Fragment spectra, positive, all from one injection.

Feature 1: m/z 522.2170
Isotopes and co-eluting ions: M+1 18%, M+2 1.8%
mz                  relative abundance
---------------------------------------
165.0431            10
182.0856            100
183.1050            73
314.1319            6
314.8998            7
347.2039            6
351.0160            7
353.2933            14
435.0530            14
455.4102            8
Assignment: Ranked ion formulas (unconfirmed): C18H42N3O8P2S+ 0.22. Observed at 1116 s. CE 35.

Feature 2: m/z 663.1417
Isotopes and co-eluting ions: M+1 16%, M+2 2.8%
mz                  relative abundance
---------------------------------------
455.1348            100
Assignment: Ranked ion formulas (unconfirmed): C26H31O20+ 0.23. Observed at 883 s. CE 35.

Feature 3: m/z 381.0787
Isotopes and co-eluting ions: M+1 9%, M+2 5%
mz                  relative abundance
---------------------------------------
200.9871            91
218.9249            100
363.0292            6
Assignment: Reads as inorganic or metal-containing ion. Confidence 0.65. Observed at 830 s. CE 35.

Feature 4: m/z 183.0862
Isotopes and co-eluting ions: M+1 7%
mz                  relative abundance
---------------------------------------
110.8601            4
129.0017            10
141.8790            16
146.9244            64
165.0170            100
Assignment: Best ion formula, uncertain: C6H15O6+. Much of the strong signal is not assigned to this ion. Observed at 992 s. CE 35.

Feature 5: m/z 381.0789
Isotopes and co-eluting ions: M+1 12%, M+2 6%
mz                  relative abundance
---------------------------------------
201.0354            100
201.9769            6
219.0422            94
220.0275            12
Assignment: Ranked ion formulas (unconfirmed): C13H23N2O5P2S+ 0.34. Observed at 799 s. CE 35.

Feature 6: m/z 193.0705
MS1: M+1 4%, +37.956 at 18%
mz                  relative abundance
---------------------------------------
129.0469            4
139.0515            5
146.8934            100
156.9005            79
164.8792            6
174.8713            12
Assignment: Best ion formula, uncertain: C7H13O6+. This scan alone may not settle the call. Much of the strong signal is not assigned to this ion. Observed at 803 s. CE 35.

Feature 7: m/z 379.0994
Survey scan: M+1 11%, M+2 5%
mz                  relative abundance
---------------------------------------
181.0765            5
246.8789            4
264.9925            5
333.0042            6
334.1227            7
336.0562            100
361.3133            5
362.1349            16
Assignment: Ranked ion formulas (unconfirmed): C25H16ClN2+ 0.09. Observed at 1080 s. CE 35.

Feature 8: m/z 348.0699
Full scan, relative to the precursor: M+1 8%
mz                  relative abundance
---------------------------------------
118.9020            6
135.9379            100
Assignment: Reads as inorganic or metal-containing ion. Confidence 0.65. Observed at 836 s. CE 35.

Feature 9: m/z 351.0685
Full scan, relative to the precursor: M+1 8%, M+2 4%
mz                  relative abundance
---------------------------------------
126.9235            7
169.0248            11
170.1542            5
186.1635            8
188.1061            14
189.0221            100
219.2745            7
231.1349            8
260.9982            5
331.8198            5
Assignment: Not annotated. Observed at 765 s. CE 35.

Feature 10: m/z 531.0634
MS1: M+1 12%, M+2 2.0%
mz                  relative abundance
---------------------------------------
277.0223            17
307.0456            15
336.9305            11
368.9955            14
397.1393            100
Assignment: Reads as inorganic or metal-containing ion. This scan alone may not settle the call. Confidence 0.78. Observed at 976 s. CE 35.

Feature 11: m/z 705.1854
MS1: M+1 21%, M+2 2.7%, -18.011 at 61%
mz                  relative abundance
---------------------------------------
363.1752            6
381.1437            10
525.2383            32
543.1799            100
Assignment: Ranked ion formulas (unconfirmed): C33H39O13P2+ 0.30. Observed at 788 s. CE 35.

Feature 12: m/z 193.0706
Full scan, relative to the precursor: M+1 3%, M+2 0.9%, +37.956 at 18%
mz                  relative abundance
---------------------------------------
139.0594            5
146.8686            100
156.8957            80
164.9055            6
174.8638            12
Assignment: Best ion formula, uncertain: C7H13O6+. This scan alone may not settle the call. Much of the strong signal is not assigned to this ion. Observed at 801 s. CE 35.

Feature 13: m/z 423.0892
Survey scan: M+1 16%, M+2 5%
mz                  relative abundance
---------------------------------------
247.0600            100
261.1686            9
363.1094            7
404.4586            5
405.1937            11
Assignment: Ranked ion formulas (unconfirmed): C15H23N2O8S2+ 0.25; C13H20N4O10P+ 0.11. Observed at 846 s. CE 35.

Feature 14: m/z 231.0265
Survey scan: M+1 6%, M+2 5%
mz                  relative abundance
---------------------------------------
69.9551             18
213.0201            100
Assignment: Best ion formula, uncertain: C7H12KO6+. This ion alone may not settle the call. Much of the strong signal is not assigned to this ion. Observed at 807 s. CE 35.

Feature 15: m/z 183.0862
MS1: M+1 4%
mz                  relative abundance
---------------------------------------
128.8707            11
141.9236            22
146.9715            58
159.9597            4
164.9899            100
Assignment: Best ion formula, uncertain: C6H15O6+. This scan alone may not settle the call. Much of the strong signal is not assigned to this ion. Observed at 1026 s. CE 35.

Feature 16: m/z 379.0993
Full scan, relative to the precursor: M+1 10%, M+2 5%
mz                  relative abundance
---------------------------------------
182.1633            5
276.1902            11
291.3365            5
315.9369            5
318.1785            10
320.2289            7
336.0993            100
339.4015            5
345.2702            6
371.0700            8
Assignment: Ranked ion formulas (unconfirmed): C19H17F2O6+ 0.09. Observed at 1156 s. CE 35.

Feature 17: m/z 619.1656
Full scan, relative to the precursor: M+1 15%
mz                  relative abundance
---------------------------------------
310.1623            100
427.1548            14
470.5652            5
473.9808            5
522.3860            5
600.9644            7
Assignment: Ranked ion formulas (unconfirmed): C29H31O15+ 0.75. The first would be C29H30O15 as [M+H]+. Observed at 1217 s. CE 35.

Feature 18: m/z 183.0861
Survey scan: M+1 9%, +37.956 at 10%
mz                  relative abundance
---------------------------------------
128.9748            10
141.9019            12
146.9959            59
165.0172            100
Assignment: Best ion formula, uncertain: C6H15O6+. Much of the strong signal is not assigned to this ion. Observed at 997 s. CE 35.

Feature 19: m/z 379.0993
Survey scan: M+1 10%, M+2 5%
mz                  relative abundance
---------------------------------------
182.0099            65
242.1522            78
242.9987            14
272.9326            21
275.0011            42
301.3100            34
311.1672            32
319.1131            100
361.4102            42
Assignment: Ranked ion formulas (unconfirmed): C14H23N2O6S2+ 0.09. Observed at 1144 s. CE 35.

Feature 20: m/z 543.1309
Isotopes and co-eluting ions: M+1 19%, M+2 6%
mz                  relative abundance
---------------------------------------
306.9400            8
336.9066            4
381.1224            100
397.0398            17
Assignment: Ranked ion formulas (unconfirmed): C19H31N2O12S2+ 0.09. Observed at 1183 s. CE 35.

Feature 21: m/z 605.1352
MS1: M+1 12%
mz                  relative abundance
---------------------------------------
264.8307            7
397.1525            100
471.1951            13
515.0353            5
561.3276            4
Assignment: No annotation. Observed at 1059 s. CE 35.

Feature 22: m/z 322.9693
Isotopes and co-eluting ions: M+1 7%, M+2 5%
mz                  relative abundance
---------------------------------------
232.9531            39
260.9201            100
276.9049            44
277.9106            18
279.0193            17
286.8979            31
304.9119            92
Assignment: Reads as inorganic or metal-containing ion. Confidence 0.65. Observed at 1002 s. CE 35.

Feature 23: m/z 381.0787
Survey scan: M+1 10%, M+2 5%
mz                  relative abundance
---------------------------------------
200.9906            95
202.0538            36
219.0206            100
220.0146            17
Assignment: Ranked ion formulas (unconfirmed): C13H21N2O7S2+ 0.34. Observed at 827 s. CE 35.

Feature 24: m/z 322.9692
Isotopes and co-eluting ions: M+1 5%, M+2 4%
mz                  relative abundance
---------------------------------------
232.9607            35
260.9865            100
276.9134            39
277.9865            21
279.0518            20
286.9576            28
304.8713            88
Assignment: Reads as inorganic or metal-containing ion. Confidence 0.65. Observed at 1005 s. CE 35.

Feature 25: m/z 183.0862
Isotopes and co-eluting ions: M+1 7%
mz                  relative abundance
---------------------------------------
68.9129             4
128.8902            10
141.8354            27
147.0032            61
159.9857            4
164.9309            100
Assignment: Best ion formula, uncertain: C6H15O6+. Much of the strong signal is not assigned to this ion. Observed at 1029 s. CE 35.

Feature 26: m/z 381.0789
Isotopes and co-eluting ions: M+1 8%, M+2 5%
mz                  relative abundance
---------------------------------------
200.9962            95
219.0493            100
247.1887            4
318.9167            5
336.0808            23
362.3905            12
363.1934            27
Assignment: Ranked ion formulas (unconfirmed): C13H23N2O5P2S+ 0.32. Observed at 936 s. CE 35.

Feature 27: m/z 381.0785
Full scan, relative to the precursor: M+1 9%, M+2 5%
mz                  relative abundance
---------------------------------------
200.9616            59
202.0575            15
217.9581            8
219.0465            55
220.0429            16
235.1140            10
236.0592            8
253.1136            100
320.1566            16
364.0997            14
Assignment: Ranked ion formulas (unconfirmed): C13H23N2O5P2S+ 0.28. Observed at 861 s. CE 35.

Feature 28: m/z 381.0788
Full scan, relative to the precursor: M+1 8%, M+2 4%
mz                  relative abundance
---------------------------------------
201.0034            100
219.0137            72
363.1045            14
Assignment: Ranked ion formulas (unconfirmed): C10H22O13P+ 0.71; C15H18NaO10+ 0.24. The first would be C10H21O13P as [M+H]+. If C10H22O13P+: assigned ions: 219.0137 C7H7O8+, 201.0034 C7H5O7+. Observed at 906 s. CE 35.

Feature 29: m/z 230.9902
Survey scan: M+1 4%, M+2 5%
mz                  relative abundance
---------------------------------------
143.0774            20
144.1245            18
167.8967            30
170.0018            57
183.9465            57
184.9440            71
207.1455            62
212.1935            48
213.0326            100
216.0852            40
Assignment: No annotation. Observed at 937 s. CE 35.

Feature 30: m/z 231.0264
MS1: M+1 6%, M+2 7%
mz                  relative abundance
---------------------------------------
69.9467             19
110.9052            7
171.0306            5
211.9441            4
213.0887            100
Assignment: Best ion formula, uncertain: C7H12KO6+. This ion alone may not settle the call. Much of the strong signal is not assigned to this ion. Observed at 808 s. CE 35.

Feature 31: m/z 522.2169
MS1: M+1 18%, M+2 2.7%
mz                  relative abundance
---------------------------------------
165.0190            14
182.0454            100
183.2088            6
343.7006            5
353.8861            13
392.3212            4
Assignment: Ranked ion formulas (unconfirmed): C22H36NO13+ 0.42. Observed at 1135 s. CE 35.

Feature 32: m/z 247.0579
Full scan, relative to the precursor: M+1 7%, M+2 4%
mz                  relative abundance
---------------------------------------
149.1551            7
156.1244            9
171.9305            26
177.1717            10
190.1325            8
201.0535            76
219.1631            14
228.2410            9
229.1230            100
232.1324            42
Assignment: Neutral losses: CH2O2 to 201.0535. Observed at 914 s. CE 35.

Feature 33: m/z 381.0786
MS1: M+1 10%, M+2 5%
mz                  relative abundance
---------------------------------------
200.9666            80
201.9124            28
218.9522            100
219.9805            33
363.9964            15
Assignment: Reads as inorganic or metal-containing ion. Confidence 0.65. Observed at 825 s. CE 35.

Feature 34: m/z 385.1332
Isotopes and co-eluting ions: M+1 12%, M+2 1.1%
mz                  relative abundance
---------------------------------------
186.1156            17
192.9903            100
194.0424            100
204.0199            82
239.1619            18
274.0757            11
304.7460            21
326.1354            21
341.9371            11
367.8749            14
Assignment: Ranked ion formulas (unconfirmed): C13H22N4NaO8+ 0.12. Observed at 809 s. CE 35.

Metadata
Listed for the study as a whole: Petroselinum crispum, blank sample
Instrument: LTQ-FT (Thermo Fisher Scientific)
Sample: cultivar: Paramount; tissue: shoot; treatment: cultivation shelf grown, 34S labeled; organism: Petroselinum crispum
Title: LC-MS analysis of parsley
